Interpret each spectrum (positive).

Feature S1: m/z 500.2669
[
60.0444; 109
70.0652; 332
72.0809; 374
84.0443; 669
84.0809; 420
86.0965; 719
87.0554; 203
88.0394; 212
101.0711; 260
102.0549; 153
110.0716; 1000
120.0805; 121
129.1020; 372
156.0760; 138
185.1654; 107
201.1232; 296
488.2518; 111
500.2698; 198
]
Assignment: Low-mass fragments fit 129.1020 C6H13N2O+, 120.0805 C8H10N+, 110.0716 C5H8N3+, 102.0549 C4H8NO2+, 101.0711 C4H9N2O+, 88.0394 C3H6NO2+, 87.0554 C3H7N2O+, 86.0965 C5H12N+, 84.0809 C5H10N+, 84.0443 C4H6NO+, 72.0809 C4H10N+, 70.0652 C4H8N+, 60.0444 C2H6NO+. The spectrum may be mixed. Eluted at 352 s. Collision energy 32.

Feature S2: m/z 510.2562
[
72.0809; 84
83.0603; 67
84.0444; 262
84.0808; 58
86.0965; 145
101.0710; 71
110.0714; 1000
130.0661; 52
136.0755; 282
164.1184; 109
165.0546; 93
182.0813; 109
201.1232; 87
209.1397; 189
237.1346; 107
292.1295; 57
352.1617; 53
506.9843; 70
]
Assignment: Low-mass fragments fit 164.1184 C9H14N3+, 136.0755 C8H10NO+, 110.0714 C5H8N3+, 101.0710 C4H9N2O+, 86.0965 C5H12N+, 84.0808 C5H10N+, 84.0444 C4H6NO+, 83.0603 C4H7N2+, 72.0809 C4H10N+. The spectrum may be mixed. Eluted at 366 s. Collision energy 32.

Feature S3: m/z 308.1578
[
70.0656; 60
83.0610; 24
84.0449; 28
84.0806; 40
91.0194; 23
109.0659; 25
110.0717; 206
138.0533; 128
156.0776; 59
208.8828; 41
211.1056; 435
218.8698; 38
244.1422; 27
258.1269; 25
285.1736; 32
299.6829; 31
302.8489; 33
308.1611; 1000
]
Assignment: Low-mass fragments fit 110.0717 C5H8N3+, 84.0806 C5H10N+, 84.0449 C4H6NO+, 83.0610 C4H7N2+, 70.0656 C4H8N+. The spectrum may be mixed. Eluted at 351 s. Collision energy 32.

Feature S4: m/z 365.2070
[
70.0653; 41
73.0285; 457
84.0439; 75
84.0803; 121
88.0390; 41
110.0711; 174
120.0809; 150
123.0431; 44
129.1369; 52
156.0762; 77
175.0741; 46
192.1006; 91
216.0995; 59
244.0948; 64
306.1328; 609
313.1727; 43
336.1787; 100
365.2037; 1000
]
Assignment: Mass differences fit C3H9N to 306.1328. Low-mass fragments fit 120.0809 C8H10N+, 110.0711 C5H8N3+, 88.0390 C3H6NO2+, 84.0803 C5H10N+, 84.0439 C4H6NO+, 73.0285 C3H5O2+, 70.0653 C4H8N+. Eluted at 359 s. Collision energy 32.

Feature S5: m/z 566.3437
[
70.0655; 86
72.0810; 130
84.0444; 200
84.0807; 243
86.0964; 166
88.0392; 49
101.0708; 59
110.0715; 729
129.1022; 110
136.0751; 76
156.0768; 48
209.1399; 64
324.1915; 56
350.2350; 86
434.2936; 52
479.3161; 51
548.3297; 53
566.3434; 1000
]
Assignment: Tentative formulas, best first: C29H48N3O8+ 0.59. The first would be C29H47N3O8 as [M+H]+. Assuming C29H48N3O8+: main product ions: 324.1915 C16H26N3O4+, 156.0768 C6H10N3O2+, 136.0751 C8H10NO+, 129.1022 C6H13N2O+, 110.0715 C5H8N3+, 101.0708 C4H9N2O+, 88.0392 C3H6NO2+, 86.0964 C5H12N+, 84.0807 C5H10N+, 84.0444 C4H6NO+, 72.0810 C4H10N+, 70.0655 C4H8N+. The spectrum may be mixed. Eluted at 361 s. Collision energy 32.

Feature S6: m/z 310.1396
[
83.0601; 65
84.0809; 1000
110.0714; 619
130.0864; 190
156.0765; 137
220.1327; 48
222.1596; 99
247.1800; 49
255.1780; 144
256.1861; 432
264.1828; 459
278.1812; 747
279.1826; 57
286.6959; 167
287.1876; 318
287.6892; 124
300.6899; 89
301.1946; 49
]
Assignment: Best ion formula, uncertain: C14H20N3O5+. This ion alone may not settle the call. The spectrum may be mixed. Eluted at 354 s. Collision energy 32.

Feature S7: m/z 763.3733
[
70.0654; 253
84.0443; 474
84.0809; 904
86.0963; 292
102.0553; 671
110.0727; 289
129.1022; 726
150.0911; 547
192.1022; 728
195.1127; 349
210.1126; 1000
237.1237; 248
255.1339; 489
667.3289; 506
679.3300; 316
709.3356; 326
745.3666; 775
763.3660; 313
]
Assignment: Low-mass fragments fit 150.0911 C9H12NO+, 129.1022 C6H13N2O+, 102.0553 C4H8NO2+, 86.0963 C5H12N+, 84.0809 C5H10N+, 84.0443 C4H6NO+, 70.0654 C4H8N+. Eluted at 355 s. Collision energy 32.

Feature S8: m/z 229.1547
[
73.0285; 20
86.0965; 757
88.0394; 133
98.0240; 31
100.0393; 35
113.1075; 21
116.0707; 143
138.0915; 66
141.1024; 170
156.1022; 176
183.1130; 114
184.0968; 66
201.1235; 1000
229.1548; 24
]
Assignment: Likely formula C11H20N2O3 ([M+H]+, ion C11H21N2O3+). Class: Carboxylic acids and derivatives. (p = 0.71) The spectrum may be mixed. Eluted at 365 s. Collision energy 32.
Annotated peaks: 86.0965 C5H12N+; 88.0394 C3H6NO2+; 116.0707 C5H10NO2+; 138.0915 C8H12NO+ (loss of C3H9NO2); 141.1024 C7H13N2O+ (loss of C4H8O2); 156.1022 C8H14NO2+ (loss of C3H7NO); 183.1130 C9H15N2O2+ (loss of C2H6O); 184.0968 C9H14NO3+ (loss of C2H7N); 201.1235 C9H17N2O3+ (loss of C2H4); 229.1548 C11H21N2O3+ (precursor)

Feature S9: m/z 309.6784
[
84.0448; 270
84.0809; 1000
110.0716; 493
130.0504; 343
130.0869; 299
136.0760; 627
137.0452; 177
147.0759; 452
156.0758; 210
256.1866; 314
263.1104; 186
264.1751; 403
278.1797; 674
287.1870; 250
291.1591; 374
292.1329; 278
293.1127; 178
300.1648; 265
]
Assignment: Low-mass fragments fit 84.0809 C5H10N+, 84.0448 C4H6NO+. Eluted at 366 s. Collision energy 32.

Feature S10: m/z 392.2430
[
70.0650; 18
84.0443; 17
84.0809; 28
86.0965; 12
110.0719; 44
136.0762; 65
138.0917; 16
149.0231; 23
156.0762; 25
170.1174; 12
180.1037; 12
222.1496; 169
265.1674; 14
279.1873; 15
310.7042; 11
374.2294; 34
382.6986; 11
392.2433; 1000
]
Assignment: Best ion formula, uncertain: C22H34NO5+. (p = 0.83). Eluted at 362 s. Collision energy 32.
Annotated peaks: 70.0650 C4H8N+; 84.0443 C4H6NO+; 84.0809 C5H10N+; 86.0965 C5H12N+; 136.0762 C8H10NO+; 138.0917 C8H12NO+; 149.0231 C8H5O3+; 170.1174 C9H16NO2+; 222.1496 C13H20NO2+; 392.2433 C22H34NO5+ (precursor)

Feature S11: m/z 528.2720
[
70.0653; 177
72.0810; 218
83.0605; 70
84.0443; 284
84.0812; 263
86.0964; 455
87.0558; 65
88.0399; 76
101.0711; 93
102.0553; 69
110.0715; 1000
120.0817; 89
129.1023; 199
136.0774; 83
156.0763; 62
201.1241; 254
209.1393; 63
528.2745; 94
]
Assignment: Low-mass fragments fit 156.0763 C6H10N3O2+, 129.1023 C6H13N2O+, 110.0715 C5H8N3+, 102.0553 C4H8NO2+, 101.0711 C4H9N2O+, 88.0399 C3H6NO2+, 87.0558 C3H7N2O+, 86.0964 C5H12N+, 84.0812 C5H10N+, 84.0443 C4H6NO+, 83.0605 C4H7N2+, 72.0810 C4H10N+, 70.0653 C4H8N+. The spectrum may be mixed. Eluted at 363 s. Collision energy 32.

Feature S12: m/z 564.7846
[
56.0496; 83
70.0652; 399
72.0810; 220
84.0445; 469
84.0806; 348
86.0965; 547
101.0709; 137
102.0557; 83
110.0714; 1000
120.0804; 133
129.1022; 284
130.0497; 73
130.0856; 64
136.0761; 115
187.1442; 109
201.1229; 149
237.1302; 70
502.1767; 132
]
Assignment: Low-mass fragments fit 136.0761 C8H10NO+, 130.0497 C5H8NO3+, 129.1022 C6H13N2O+, 120.0804 C8H10N+, 110.0714 C5H8N3+, 101.0709 C4H9N2O+, 86.0965 C5H12N+, 84.0806 C5H10N+, 84.0445 C4H6NO+, 72.0810 C4H10N+, 70.0652 C4H8N+, 56.0496 C3H6N+. Eluted at 357 s. Collision energy 32.

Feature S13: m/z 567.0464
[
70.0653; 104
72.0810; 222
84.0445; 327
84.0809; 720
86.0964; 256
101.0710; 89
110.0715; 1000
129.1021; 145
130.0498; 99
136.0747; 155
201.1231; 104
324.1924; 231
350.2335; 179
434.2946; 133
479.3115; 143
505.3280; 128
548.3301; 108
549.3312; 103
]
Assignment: Low-mass fragments fit 130.0498 C5H8NO3+, 129.1021 C6H13N2O+, 110.0715 C5H8N3+, 101.0710 C4H9N2O+, 86.0964 C5H12N+, 84.0809 C5H10N+, 84.0445 C4H6NO+, 72.0810 C4H10N+, 70.0653 C4H8N+. The spectrum may be mixed. Eluted at 360 s. Collision energy 32.

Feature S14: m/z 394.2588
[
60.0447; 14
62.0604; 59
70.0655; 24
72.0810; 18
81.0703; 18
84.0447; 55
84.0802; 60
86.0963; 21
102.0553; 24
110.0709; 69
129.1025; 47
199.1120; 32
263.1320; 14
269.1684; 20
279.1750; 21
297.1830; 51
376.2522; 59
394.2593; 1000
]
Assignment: Low-mass fragments fit 129.1025 C6H13N2O+, 110.0709 C5H8N3+, 102.0553 C4H8NO2+, 86.0963 C5H12N+, 84.0447 C4H6NO+, 81.0703 C6H9+, 72.0810 C4H10N+, 70.0655 C4H8N+, 62.0604 C2H8NO+, 60.0447 C2H6NO+. Eluted at 357 s. Collision energy 32.

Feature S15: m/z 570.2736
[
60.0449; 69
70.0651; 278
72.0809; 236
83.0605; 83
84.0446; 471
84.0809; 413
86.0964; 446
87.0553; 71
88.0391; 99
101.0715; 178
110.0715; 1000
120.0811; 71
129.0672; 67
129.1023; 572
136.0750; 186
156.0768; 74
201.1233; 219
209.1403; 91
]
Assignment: Low-mass fragments fit 156.0768 C6H10N3O2+, 129.1023 C6H13N2O+, 120.0811 C8H10N+, 110.0715 C5H8N3+, 101.0715 C4H9N2O+, 88.0391 C3H6NO2+, 87.0553 C3H7N2O+, 86.0964 C5H12N+, 84.0809 C5H10N+, 84.0446 C4H6NO+, 83.0605 C4H7N2+, 72.0809 C4H10N+, 70.0651 C4H8N+, 60.0449 C2H6NO+. Eluted at 356 s. Collision energy 32.

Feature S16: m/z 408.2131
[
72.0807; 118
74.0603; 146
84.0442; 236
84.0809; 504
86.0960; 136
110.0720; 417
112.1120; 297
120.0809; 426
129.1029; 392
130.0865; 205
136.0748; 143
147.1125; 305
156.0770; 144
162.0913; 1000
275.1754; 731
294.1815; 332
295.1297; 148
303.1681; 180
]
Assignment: Tentative formulas, best first: C20H30N3O6+ 0.72. The first would be C20H29N3O6 as [M+H]+. Assuming C20H30N3O6+: main product ions: 295.1297 C14H19N2O5+, 294.1815 C15H24N3O3+, 275.1754 C16H23N2O2+, 162.0913 C10H12NO+, 156.0770 C6H10N3O2+, 147.1125 C6H15N2O2+, 136.0748 C8H10NO+, 130.0865 C6H12NO2+, 129.1029 C6H13N2O+, 120.0809 C8H10N+, 112.1120 C7H14N+, 110.0720 C5H8N3+, 86.0960 C5H12N+, 84.0809 C5H10N+, 84.0442 C4H6NO+, 74.0603 C3H8NO+, 72.0807 C4H10N+. Eluted at 362 s. Collision energy 32.

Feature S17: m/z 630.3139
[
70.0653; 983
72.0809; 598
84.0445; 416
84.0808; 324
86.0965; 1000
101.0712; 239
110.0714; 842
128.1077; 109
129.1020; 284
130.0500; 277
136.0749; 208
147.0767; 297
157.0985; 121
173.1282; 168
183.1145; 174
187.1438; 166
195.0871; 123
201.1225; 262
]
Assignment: Low-mass fragments fit 147.0767 C5H11N2O3+, 130.0500 C5H8NO3+, 129.1020 C6H13N2O+, 128.1077 C7H14NO+, 110.0714 C5H8N3+, 101.0712 C4H9N2O+, 86.0965 C5H12N+, 84.0808 C5H10N+, 84.0445 C4H6NO+, 72.0809 C4H10N+, 70.0653 C4H8N+. Tentative formulas, best first: C31H44N5O9+ 0.12. Eluted at 357 s. Collision energy 32.

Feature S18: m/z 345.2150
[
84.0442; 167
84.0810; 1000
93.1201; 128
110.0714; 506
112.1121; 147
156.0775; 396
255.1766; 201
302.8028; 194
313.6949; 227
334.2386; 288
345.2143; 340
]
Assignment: Low-mass fragments fit 112.1121 C7H14N+, 110.0714 C5H8N3+, 84.0810 C5H10N+, 84.0442 C4H6NO+. Eluted at 352 s. Collision energy 32.

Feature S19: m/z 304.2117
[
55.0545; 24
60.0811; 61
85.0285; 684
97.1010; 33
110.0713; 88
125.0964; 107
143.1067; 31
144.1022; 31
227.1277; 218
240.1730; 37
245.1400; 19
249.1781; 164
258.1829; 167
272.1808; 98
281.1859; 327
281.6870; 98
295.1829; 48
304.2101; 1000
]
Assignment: Low-mass fragments fit 125.0964 C8H13O+, 110.0713 C5H8N3+, 85.0285 C4H5O2+, 60.0811 C3H10N+. The spectrum may be mixed. Eluted at 351 s. Collision energy 32.

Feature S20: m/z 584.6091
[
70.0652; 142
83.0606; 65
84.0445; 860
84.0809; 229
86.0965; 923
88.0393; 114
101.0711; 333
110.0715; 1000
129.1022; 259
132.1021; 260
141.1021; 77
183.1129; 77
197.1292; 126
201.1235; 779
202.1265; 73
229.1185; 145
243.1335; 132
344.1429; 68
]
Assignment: Low-mass fragments fit 141.1021 C7H13N2O+, 132.1021 C6H14NO2+, 129.1022 C6H13N2O+, 110.0715 C5H8N3+, 101.0711 C4H9N2O+, 88.0393 C3H6NO2+, 86.0965 C5H12N+, 84.0809 C5H10N+, 84.0445 C4H6NO+, 83.0606 C4H7N2+, 70.0652 C4H8N+. Tentative formulas, best first: C36H78N3O2+ 0.09. Eluted at 351 s. Collision energy 32.

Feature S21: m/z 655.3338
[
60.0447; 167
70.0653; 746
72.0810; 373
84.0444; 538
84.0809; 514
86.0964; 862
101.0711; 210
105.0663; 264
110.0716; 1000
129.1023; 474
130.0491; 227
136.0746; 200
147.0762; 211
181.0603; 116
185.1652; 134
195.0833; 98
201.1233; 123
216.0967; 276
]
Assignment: Low-mass fragments fit 147.0762 C5H11N2O3+, 129.1023 C6H13N2O+, 110.0716 C5H8N3+, 105.0663 C3H9N2O2+, 101.0711 C4H9N2O+, 86.0964 C5H12N+, 84.0809 C5H10N+, 84.0444 C4H6NO+, 72.0810 C4H10N+, 70.0653 C4H8N+, 60.0447 C2H6NO+. The spectrum may be mixed. Eluted at 362 s. Collision energy 32.

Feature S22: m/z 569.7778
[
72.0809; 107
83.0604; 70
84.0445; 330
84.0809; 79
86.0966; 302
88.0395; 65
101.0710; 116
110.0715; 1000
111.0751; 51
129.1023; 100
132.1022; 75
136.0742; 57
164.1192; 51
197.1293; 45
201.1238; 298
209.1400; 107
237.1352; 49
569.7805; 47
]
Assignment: Low-mass fragments fit 132.1022 C6H14NO2+, 129.1023 C6H13N2O+, 110.0715 C5H8N3+, 101.0710 C4H9N2O+, 88.0395 C3H6NO2+, 86.0966 C5H12N+, 84.0809 C5H10N+, 84.0445 C4H6NO+, 83.0604 C4H7N2+, 72.0809 C4H10N+. The spectrum may be mixed. Eluted at 362 s. Collision energy 32.

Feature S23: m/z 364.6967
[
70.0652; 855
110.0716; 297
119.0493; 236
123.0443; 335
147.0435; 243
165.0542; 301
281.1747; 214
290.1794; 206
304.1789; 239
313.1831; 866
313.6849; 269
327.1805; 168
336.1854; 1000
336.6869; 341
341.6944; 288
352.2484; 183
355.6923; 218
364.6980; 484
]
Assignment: Low-mass fragments fit 123.0443 C7H7O2+, 110.0716 C5H8N3+, 70.0652 C4H8N+. The spectrum may be mixed. Eluted at 352 s. Collision energy 32.

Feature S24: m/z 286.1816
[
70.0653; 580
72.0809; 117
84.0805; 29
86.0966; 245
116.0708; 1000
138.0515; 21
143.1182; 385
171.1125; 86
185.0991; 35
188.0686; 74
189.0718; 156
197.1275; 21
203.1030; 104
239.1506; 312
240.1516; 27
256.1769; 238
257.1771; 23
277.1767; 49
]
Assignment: Low-mass fragments fit 116.0708 C5H10NO2+, 86.0966 C5H12N+, 72.0809 C4H10N+, 70.0653 C4H8N+. The spectrum may be mixed. Eluted at 352 s. Collision energy 32.

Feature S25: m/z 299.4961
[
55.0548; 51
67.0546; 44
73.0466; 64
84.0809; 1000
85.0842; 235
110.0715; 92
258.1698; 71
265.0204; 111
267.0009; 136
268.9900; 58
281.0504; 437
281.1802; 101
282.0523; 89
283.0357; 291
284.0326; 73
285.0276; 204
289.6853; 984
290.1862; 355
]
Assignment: Low-mass fragments fit 84.0809 C5H10N+, 55.0548 C4H7+. The spectrum may be mixed. Eluted at 361 s. Collision energy 32.

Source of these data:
Organism or sample type: Homo sapiens
Instrument: Thermo Q Exactive HF-X Orbitrap
This injection: birth outcome: Not-live birth; material: seminal plasma; clinical group: low semen quality; chromatography: Reversed phase; Acquity UPLC HSS T3 C18 (100 x 2.1mm, 1.8um); seminal quality: LSQ
Title: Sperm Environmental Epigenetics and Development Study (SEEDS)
